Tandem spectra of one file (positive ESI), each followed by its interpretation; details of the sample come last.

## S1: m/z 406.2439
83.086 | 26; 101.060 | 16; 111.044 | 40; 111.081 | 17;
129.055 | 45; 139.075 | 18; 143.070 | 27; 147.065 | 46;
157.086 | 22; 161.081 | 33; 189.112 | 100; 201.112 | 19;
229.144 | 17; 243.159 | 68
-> Tentatively 6-[7-(5-carboxypentanoyloxy)heptoxy]-6-oxohexanoic acid, O=C(O)CCCCC(=O)OCCCCCCCOC(=O)CCCCC(=O)O or a related isomer (C19H32O8, [M+NH4]+). Likely class: Carboxylic acids and derivatives. It comes off at 9.3 min.
Peaks: 83.086 = C6H11+; 101.060 = C5H9O2+; 111.044 = C6H7O2+; 111.081 = C7H11O+; 139.075 = C8H11O2+; 143.070 = C7H11O3+; 157.086 = C8H13O3+; 161.081 = C7H13O4+; 189.112 = C9H17O4+; 201.112 = C10H17O4+; 229.144 = C12H21O4+; 243.159 = C13H23O4+

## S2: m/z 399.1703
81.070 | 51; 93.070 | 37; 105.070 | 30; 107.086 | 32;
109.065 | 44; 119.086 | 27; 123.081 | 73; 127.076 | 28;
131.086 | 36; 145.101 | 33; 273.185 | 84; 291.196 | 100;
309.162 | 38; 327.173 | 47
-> Small ions: 145.101 C11H13+, 131.086 C10H11+, 127.076 C7H11O2+, 123.081 C8H11O+, 119.086 C9H11+, 109.065 C7H9O+, 107.086 C8H11+, 105.070 C8H9+, 93.070 C7H9+, 81.070 C6H9+. It comes off at 9.1 min.

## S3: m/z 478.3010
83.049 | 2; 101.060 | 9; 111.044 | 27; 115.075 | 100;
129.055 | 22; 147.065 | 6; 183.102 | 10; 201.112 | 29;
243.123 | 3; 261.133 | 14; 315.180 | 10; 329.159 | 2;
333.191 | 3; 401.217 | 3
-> C23H44NO9+; most likely C23H40O9 as [M+NH4]+. No structure assigned. It comes off at 9.1 min.
Peaks: 101.060 = C5H9O2+; 111.044 = C6H7O2+; 115.075 = C6H11O2+; 183.102 = C10H15O3+; 201.112 = C10H17O4+; 261.133 = C12H21O6+; 315.180 = C16H27O6+

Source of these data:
Source given for the study: environmental samples
MS platform: Q Exactive
Study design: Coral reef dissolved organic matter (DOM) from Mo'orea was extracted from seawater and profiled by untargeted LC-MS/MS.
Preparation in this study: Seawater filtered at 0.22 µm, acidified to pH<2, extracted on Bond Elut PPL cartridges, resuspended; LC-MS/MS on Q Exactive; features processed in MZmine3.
Setting: coral reef, Mo'orea
Material: seawater DOM (PPL extract)
Method: Q Exactive LC-MS/MS, PPL extract
Data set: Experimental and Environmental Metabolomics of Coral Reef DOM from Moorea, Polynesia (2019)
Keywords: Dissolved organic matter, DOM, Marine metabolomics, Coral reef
